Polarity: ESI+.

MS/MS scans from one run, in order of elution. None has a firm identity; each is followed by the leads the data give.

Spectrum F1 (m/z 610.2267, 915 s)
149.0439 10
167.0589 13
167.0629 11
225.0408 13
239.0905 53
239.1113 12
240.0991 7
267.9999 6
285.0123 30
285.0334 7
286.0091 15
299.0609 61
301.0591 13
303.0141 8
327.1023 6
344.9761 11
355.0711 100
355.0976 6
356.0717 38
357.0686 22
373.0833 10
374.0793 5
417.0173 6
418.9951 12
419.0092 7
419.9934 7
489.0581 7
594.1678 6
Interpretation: Likely siloxane background ion. (p = 0.95)

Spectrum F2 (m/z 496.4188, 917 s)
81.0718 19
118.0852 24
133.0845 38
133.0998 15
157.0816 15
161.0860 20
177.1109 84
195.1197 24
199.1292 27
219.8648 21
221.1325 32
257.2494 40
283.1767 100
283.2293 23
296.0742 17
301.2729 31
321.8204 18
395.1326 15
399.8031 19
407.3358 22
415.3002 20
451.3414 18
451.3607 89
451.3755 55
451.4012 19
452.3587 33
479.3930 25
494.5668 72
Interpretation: Precursor loses C2H7N to 451.3607. Small ions: 118.0852 C5H12NO2+, 81.0718 C6H9+. Tentative formulas, best first: C28H54N3O4+, score 0.17.

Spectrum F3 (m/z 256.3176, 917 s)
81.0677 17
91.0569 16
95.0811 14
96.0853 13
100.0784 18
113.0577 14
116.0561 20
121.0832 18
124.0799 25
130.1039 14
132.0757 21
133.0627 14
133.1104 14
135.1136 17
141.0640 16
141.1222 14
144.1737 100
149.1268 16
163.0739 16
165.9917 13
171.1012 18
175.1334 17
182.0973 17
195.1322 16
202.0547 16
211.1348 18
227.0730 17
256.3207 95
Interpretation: No annotation.

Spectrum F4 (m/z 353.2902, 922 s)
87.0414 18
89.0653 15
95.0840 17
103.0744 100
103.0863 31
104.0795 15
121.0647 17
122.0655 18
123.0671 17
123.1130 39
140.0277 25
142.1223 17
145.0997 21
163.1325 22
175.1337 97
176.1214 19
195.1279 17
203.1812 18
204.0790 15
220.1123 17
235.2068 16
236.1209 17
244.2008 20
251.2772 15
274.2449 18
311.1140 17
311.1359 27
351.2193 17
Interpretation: Small ions: 163.1325 C8H19O3+, 103.0863 C4H11N2O+.

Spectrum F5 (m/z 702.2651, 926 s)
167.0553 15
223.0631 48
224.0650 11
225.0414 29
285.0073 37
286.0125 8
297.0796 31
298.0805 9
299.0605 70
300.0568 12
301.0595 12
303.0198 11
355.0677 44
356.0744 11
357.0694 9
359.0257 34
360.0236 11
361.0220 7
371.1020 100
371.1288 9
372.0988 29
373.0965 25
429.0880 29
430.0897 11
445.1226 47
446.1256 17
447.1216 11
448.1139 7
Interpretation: Likely siloxane background ion. (p = 0.95)

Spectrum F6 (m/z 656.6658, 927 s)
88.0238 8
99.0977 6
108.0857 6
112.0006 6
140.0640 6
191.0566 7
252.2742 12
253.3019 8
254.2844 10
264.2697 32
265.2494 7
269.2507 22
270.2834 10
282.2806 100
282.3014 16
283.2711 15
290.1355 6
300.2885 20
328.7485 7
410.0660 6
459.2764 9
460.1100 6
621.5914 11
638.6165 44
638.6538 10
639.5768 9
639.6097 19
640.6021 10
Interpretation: Precursor loses H2O to 638.6538. Tentative formulas, best first: C41H86NO4+, score 0.53. If right, neutral C41H85NO4, [M+H]+. If C41H86NO4+: fragment formulas: 300.2885 C18H38NO2+, 282.2806 C18H36NO+, 269.2507 C17H33O2+, 264.2697 C18H34N+, 254.2844 C17H36N+.

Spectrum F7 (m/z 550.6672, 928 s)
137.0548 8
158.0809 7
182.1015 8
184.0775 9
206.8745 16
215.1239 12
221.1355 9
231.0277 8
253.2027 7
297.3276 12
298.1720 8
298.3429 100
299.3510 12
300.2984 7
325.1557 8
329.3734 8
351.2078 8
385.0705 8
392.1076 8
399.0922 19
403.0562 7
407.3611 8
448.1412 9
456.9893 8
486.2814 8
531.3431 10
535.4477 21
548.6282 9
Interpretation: Likely siloxane background ion. A better scan would help confirm this. (p = 0.82)

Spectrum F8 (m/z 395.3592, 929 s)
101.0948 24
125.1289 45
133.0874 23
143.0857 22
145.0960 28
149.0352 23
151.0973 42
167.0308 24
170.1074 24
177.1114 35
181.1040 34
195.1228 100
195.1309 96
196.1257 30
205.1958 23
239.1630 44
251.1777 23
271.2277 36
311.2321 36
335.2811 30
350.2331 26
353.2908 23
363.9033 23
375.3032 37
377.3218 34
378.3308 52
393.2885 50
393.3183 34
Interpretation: Precursor loses NH3 to 378.3308. Small ions: 145.0960 C6H13N2O2+.

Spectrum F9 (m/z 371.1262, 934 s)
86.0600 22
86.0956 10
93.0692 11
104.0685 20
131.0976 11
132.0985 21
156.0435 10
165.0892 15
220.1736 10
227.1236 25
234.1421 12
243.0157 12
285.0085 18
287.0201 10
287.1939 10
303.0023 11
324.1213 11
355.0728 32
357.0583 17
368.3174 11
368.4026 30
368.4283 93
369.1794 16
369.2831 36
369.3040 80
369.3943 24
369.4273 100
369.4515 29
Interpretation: Small ions: 86.0956 C5H12N+, 86.0600 C4H8NO+.

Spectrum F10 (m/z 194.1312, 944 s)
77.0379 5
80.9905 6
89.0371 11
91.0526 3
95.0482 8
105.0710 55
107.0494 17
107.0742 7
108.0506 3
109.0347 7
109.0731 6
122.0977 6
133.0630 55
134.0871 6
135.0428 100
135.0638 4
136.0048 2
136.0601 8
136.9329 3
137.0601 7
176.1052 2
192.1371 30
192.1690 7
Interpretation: Small ions: 122.0977 C8H12N+. Tentative formulas, best first: C10H16N3O+, score 0.19.

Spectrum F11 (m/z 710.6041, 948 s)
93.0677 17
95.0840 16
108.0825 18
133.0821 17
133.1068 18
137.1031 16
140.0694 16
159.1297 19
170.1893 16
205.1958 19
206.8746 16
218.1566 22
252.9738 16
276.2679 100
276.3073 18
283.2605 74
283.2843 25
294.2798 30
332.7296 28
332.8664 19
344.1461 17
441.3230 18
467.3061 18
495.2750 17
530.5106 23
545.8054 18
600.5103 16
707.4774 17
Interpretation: Small ions: 170.1893 C11H24N+, 108.0825 C7H10N+.

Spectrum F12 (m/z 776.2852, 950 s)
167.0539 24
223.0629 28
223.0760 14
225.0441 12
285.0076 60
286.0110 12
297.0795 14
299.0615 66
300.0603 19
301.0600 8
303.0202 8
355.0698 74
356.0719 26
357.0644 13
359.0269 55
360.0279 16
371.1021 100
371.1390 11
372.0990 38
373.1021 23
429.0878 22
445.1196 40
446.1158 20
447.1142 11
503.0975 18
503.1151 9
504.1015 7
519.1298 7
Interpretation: Likely siloxane background ion. (p = 0.95)

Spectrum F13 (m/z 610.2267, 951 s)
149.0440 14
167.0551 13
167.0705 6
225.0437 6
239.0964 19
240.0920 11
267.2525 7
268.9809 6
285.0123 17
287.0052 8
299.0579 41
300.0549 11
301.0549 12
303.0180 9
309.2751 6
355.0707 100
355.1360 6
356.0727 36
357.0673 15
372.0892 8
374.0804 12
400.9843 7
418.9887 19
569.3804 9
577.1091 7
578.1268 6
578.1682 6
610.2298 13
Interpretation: Likely siloxane background ion. (p = 0.95)

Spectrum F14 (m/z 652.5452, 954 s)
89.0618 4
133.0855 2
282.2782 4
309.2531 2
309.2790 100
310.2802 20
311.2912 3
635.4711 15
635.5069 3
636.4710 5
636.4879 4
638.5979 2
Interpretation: Ion formula probably C35H74NO9+. (p = 0.69).
Peak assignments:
- 309.2790 C20H37O2+

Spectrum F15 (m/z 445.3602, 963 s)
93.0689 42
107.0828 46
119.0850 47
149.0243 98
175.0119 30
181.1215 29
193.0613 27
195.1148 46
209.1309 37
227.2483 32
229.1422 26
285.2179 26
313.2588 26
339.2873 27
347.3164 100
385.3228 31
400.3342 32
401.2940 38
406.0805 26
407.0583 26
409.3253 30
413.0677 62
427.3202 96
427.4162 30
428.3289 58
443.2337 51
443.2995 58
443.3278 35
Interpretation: Precursor loses NH3 to 428.3289, CH3NO to 400.3342.

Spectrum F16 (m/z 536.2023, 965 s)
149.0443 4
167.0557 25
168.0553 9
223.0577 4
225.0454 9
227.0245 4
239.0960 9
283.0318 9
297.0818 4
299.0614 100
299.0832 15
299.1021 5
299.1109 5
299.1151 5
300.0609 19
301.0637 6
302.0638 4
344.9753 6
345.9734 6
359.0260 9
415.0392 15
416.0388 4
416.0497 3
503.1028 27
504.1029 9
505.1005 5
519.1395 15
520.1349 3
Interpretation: Likely siloxane background ion. (p = 0.95)

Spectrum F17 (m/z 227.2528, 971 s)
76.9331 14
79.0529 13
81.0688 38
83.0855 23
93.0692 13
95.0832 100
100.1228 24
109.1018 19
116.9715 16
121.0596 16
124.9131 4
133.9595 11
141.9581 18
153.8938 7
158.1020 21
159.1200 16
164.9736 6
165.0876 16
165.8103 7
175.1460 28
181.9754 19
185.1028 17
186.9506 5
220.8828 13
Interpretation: Unassigned.

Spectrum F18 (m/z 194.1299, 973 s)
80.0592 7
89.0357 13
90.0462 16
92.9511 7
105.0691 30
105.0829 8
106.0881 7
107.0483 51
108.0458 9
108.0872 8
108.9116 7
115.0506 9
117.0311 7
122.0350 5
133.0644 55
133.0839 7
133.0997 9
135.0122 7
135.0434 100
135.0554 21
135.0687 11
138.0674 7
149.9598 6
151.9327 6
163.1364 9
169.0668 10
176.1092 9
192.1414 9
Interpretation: Ion formula probably C10H16N3O+. The call may need more than this one scan. (p = 0.62).
Ranked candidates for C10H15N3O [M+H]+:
- 24% Guanoxyfen, N=C(N)NCCCOc1ccccc1
- 6% N-[2-(1H-imidazol-5-yl)ethyl]-3-methylbut-2-enamide, CC(C)=CC(=O)NCCc1cnc[nH]1
- 70% something else
Peak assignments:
- 138.0674 C6H8N3O+ (loss of C4H8)
- 135.0554 C7H7N2O+ (loss of C3H9N)
- 133.0644 C9H9O+ (loss of CH7N3)
- 122.0350 C5H4N3O+ (loss of C5H12)
- 108.0458 C6H6NO+ (loss of C4H10N2)
- 107.0483 C7H7O+ (loss of C3H9N3)
- 105.0691 C8H9+ (loss of C2H7N3O)

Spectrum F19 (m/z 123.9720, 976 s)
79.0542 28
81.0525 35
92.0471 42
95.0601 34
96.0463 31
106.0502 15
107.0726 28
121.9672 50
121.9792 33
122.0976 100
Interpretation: Unassigned.
